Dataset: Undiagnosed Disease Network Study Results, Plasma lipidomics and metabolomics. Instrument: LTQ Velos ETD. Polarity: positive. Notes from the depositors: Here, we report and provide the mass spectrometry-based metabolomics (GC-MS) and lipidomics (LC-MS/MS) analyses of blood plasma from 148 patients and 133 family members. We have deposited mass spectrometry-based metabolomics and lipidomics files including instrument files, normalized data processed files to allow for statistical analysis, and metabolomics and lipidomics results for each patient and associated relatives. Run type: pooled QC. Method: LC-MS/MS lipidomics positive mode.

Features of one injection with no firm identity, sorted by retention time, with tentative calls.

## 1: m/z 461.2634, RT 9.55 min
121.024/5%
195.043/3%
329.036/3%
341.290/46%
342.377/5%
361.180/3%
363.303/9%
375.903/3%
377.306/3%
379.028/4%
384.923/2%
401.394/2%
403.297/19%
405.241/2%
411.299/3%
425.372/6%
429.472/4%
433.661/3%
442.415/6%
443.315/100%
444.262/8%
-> The ion is C21H43NaO7P+. This scan alone may not settle the call. Some main peaks are unassigned, so the spectrum may be mixed.

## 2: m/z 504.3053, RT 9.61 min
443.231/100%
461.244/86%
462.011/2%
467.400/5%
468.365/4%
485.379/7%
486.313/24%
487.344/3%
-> The ion is C23H48NNaO7P+. This scan alone may not settle the call. Some main peaks are unassigned, so the spectrum may be mixed.

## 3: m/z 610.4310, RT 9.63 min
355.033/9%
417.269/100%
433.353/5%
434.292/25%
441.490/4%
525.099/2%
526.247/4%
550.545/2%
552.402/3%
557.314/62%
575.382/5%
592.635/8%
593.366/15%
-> Best ion formula, uncertain: C34H60NO8+. This scan alone may not settle the call.

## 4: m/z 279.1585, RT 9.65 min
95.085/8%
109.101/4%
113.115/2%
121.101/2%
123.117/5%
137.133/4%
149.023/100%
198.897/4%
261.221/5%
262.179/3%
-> [M+H]+ of C16H22O4; a weak lead is Dibutyl phthalate, CCCCOC(=O)c1ccccc1C(=O)OCCCC or something close to it. Class: Benzene and substituted derivatives. Confidence 0.51.
Peak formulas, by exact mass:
  95.085 C7H11+
  109.101 C8H13+
  123.117 C9H15+
  149.023 C8H5O3+
Structure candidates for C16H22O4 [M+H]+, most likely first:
  Dibutyl phthalate, CCCCOC(=O)c1ccccc1C(=O)OCCCC 0.51
  Diisobutyl phthalate, CC(C)COC(=O)c1ccccc1C(=O)OCC(C)C 0.07
  MEHP, CCCCC(CC)COC(=O)c1ccccc1C(=O)O 0.05
  something else 0.37

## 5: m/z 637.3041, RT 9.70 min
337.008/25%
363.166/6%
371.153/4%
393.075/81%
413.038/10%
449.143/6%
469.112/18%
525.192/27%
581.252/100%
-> Best ion formula, uncertain: C33H51O8P2+. This scan alone may not settle the call.

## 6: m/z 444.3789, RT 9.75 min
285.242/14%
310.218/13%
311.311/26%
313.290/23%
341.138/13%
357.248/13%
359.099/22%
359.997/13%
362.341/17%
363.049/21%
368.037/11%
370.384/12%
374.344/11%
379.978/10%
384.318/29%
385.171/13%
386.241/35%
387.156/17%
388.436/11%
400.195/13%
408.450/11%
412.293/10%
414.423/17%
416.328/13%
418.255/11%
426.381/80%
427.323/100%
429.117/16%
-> Likely siloxane background ion. This scan alone may not settle the call. Confidence 0.93.

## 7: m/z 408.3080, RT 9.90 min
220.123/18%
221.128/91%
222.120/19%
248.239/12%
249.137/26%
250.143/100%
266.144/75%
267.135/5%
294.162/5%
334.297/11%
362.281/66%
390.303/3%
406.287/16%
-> Best ion formula, uncertain: C22H43NNaO4+. This ion alone may not settle the call. Some main peaks are unassigned, so the spectrum may be mixed.

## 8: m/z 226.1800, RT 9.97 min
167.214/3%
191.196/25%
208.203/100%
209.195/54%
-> The ion is C13H24NO2+. This scan alone may not settle the call. Some main peaks are unassigned, so the spectrum may be mixed.

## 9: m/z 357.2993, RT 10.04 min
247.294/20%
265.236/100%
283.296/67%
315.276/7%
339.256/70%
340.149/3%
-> The ion is C21H41O4+. This scan alone may not settle the call. Some main peaks are unassigned, so the spectrum may be mixed.

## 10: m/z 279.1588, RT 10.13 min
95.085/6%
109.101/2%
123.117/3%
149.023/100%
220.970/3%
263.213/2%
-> [M+H]+ of C16H22O4; a weak lead is Dibutyl phthalate, CCCCOC(=O)c1ccccc1C(=O)OCCCC or something close to it. Confidence 0.52.
Peak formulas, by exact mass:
  95.085 C7H11+
  149.023 C8H5O3+
Structure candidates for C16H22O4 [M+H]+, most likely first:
  Dibutyl phthalate, CCCCOC(=O)c1ccccc1C(=O)OCCCC 0.52
  Diisobutyl phthalate, CC(C)COC(=O)c1ccccc1C(=O)OCC(C)C 0.07
  MEHP, CCCCC(CC)COC(=O)c1ccccc1C(=O)O 0.05
  something else 0.36

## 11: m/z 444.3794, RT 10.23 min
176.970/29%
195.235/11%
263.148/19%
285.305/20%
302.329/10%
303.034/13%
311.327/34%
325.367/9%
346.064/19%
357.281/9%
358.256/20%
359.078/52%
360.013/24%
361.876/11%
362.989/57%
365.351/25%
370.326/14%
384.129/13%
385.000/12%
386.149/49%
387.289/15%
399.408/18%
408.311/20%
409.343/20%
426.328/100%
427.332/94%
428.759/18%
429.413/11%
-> Likely siloxane background ion. This scan alone may not settle the call. Confidence 0.93.

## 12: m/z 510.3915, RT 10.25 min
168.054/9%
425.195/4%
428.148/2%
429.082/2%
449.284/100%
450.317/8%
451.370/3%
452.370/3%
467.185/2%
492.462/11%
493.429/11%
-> Best ion formula, uncertain: C26H57NO6P+. This scan alone may not settle the call. Some main peaks are unassigned, so the spectrum may be mixed.

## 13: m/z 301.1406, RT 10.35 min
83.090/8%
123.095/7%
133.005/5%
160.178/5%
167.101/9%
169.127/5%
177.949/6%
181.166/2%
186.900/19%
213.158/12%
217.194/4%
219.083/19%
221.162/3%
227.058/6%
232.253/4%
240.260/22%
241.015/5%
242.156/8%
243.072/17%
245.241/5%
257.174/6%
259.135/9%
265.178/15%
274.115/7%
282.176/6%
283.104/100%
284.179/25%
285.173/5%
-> Best ion formula, uncertain: C16H22NaO4+. This scan alone may not settle the call. Some main peaks are unassigned, so the spectrum may be mixed.

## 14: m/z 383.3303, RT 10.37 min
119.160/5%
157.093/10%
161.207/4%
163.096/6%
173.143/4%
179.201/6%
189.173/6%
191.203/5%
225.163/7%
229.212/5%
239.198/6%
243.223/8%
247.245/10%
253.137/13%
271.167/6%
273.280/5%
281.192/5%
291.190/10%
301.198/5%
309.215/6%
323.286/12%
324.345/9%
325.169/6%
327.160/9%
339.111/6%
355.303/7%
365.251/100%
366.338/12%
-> Best ion formula, uncertain: C27H43O+. This scan alone may not settle the call. Some main peaks are unassigned, so the spectrum may be mixed.

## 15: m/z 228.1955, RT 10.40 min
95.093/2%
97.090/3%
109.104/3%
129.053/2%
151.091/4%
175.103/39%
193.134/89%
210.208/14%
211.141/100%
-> Best ion formula, uncertain: C13H26NO2+. This scan alone may not settle the call. Some main peaks are unassigned, so the spectrum may be mixed.

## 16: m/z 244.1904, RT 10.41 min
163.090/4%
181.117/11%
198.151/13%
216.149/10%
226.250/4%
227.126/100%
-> The ion is C13H26NO3+. This scan alone may not settle the call. Some main peaks are unassigned, so the spectrum may be mixed.

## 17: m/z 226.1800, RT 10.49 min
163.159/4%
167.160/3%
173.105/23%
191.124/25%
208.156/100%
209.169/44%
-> The ion is C13H24NO2+. This scan alone may not settle the call. Some main peaks are unassigned, so the spectrum may be mixed.

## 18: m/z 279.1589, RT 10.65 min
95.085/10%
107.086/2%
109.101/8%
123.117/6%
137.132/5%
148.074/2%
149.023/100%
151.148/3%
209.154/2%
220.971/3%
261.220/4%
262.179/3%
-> [M+H]+ of C16H22O4; a weak lead is Dibutyl phthalate, CCCCOC(=O)c1ccccc1C(=O)OCCCC or something close to it. Confidence 0.51.
Peak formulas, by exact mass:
  95.085 C7H11+
  109.101 C8H13+
  123.117 C9H15+
  137.132 C10H17+
  149.023 C8H5O3+
Structure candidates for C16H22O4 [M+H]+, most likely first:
  Dibutyl phthalate, CCCCOC(=O)c1ccccc1C(=O)OCCCC 0.51
  Diisobutyl phthalate, CC(C)COC(=O)c1ccccc1C(=O)OCC(C)C 0.07
  MEHP, CCCCC(CC)COC(=O)c1ccccc1C(=O)O 0.05
  something else 0.37

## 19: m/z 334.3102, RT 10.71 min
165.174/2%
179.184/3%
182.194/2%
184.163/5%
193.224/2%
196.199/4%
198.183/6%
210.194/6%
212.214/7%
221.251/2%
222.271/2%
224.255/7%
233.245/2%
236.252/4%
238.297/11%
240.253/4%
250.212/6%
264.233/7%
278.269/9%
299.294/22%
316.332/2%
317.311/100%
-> The ion is C22H40NO+. This scan alone may not settle the call. Some main peaks are unassigned, so the spectrum may be mixed.
